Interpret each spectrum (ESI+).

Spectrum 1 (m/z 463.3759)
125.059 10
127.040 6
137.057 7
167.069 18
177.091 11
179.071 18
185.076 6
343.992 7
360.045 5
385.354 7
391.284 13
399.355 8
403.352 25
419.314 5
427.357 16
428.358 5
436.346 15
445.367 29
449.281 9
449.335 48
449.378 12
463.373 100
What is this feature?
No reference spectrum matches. No confident formula. Losses from the precursor: H2O to 445.367, 2 H2O to 427.357. Retention time: 298 s.

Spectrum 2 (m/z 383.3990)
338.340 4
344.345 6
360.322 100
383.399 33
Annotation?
Ion formula probably C24H51N2O+. This scan alone may not settle the call. Much of the strong signal is not assigned to this ion. Retention time: 270 s.

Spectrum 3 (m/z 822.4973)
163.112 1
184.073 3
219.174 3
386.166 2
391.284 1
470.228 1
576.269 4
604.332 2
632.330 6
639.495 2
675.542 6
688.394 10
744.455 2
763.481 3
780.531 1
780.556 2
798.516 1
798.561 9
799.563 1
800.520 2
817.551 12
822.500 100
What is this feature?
Ion formula probably C48H69N3NaO7+. Another ion of the same compound would help confirm this. (p = 0.52). Retention time: 309 s.
Peak formulas, by exact mass: m/z 163.112 C11H15O+; m/z 219.174 C15H23O+; m/z 386.166 C27H20N3+; m/z 744.455 C42H63N3NaO7+ (loss of C6H6); m/z 763.481 C47H66NNaO6+•; m/z 822.500 precursor

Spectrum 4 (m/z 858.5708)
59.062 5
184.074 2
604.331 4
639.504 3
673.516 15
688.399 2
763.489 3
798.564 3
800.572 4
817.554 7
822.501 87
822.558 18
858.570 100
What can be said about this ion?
Ion formula probably C50H76N5O7+. Another ion of the same compound would help confirm this. Retention time: 309 s.

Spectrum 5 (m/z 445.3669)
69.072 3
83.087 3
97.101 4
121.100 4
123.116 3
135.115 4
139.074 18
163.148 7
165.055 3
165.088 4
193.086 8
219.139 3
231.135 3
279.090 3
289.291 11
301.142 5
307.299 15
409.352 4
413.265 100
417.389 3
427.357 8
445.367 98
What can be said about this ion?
Ion formula probably C29H49O3+. Retention time: 305 s.

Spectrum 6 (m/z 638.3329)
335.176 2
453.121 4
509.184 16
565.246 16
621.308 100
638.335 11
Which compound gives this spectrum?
Ion formula probably C33H54NO7P2+. (p = 0.59). Retention time: 294 s.
Peak formulas, by exact mass: m/z 509.184 C25H35O7P2+; m/z 565.246 C29H43O7P2+ (loss of C4H11N); m/z 621.308 C33H51O7P2+ (loss of NH3); m/z 638.335 precursor
Candidates for C33H50O7P2 [M+NH4]+, with the chance of each: CC(C)(C)c1ccc(OP2OCC3(CO2)COP(=O)(Oc2ccc(C(C)(C)C)cc2C(C)(C)C)OC3)c(C(C)(C)C)c1 (0.39); none of these (0.61)

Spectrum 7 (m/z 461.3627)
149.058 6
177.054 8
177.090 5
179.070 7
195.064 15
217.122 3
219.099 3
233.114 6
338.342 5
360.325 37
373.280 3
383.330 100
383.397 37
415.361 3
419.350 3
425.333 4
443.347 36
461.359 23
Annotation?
Ion formula probably C29H49O4+. This scan alone may not settle the call. (p = 0.84). Retention time: 270 s.
Peak formulas, by exact mass: m/z 177.054 C10H9O3+; m/z 177.090 C11H13O2+; m/z 179.070 C10H11O3+; m/z 383.330 C27H43O+ (loss of C2H6O3); m/z 461.359 precursor
Candidates for C29H48O4 [M+H]+, with the chance of each: Cc1c(C)c2c(c(C(=O)O)c1O)CCC(C)(CCCC(C)CCCC(C)CCCC(C)C)O2 (0.20); Cc1c(O)c(C)c(C(=O)O)c2c1CCC(C)(CCCC(C)CCCC(C)CCCC(C)C)O2 (0.17); Cc1c(O)c(C(=O)O)c(C)c2c1CCC(C)(CCCC(C)CCCC(C)CCCC(C)C)O2 (in silico) (0.03); CCCCCCCCCCCCCCCCC1(C)CCc2c(c(C)c(C)c(O)c2C(=O)O)O1 (0.03); none of these (0.57)

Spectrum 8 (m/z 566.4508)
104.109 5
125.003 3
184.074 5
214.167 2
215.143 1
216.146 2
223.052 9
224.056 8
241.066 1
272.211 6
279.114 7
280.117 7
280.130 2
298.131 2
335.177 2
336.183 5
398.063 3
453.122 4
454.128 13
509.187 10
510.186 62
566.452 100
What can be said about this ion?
Ion formula probably C30H65NO6P+. Retention time: 284 s.

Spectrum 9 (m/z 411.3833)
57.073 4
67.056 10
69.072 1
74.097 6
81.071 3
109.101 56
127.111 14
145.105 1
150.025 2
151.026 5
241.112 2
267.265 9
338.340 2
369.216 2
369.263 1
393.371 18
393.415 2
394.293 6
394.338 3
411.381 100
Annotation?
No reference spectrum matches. No confident formula. Low-mass fragments fit 109.101 C8H13+, 74.097 C4H12N+. Retention time: 277 s.

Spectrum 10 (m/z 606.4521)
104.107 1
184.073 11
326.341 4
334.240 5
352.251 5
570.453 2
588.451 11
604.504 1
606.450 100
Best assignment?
Ion formula probably C32H65NO7P+. Retention time: 262 s.

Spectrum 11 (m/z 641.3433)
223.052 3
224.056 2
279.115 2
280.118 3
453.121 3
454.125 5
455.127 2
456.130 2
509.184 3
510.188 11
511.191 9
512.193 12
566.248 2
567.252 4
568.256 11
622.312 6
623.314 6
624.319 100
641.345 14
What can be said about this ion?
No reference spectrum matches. Ranked ion formulas (unconfirmed): C35H49N2O9+ (score 0.15, explains 66%). Losses from the precursor: NH3 to 624.319. Retention time: 285 s.

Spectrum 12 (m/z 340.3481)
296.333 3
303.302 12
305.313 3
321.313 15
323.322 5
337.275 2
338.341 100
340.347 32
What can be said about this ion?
Ion formula probably C22H44NO+. The selected precursor is its M+2 isotope peak. (p = 0.85). Retention time: 269 s.

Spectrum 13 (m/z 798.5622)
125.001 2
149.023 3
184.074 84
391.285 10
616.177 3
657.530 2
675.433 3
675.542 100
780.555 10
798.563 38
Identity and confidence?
Ion formula C44H81NO9P+; adduct and structure open. Retention time: 308 s.

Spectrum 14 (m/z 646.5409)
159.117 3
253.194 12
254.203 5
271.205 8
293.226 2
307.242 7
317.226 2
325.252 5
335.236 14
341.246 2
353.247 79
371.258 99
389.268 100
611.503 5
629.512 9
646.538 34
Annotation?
Ion formula probably C40H72NO5+. (p = 0.65). Retention time: 292 s.
Peak formulas, by exact mass: m/z 253.194 C19H25+; m/z 271.205 C19H27O+; m/z 307.242 C23H31+; m/z 325.252 C23H33O+; m/z 335.236 C24H31O+; m/z 353.247 C24H33O2+; m/z 389.268 C24H37O4+; m/z 611.503 C40H67O4+ (loss of H2O + NH3); m/z 629.512 C40H69O5+ (loss of NH3); m/z 646.538 precursor

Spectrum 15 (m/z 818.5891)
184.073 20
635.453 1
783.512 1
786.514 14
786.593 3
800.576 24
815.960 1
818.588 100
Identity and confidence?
Ion formula probably C44H85NO10P+. Likely class: Glycerophospholipids. This scan alone may not settle the call. (p = 0.77). Retention time: 258 s.
Peak formulas, by exact mass: m/z 184.073 C5H15NO4P+; m/z 800.576 C44H83NO9P+ (loss of H2O); m/z 818.588 precursor

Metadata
Source: Mus musculus
Study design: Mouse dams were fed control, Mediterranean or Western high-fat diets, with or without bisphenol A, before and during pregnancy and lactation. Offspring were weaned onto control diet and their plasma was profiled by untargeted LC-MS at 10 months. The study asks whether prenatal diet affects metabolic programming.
Run details: material: plasma; treatment: maternal control diet, no BPA; time: 10 months
Data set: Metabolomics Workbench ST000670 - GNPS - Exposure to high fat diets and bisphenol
Keywords: Metabolomics Workbench, ST000670, MS analysis
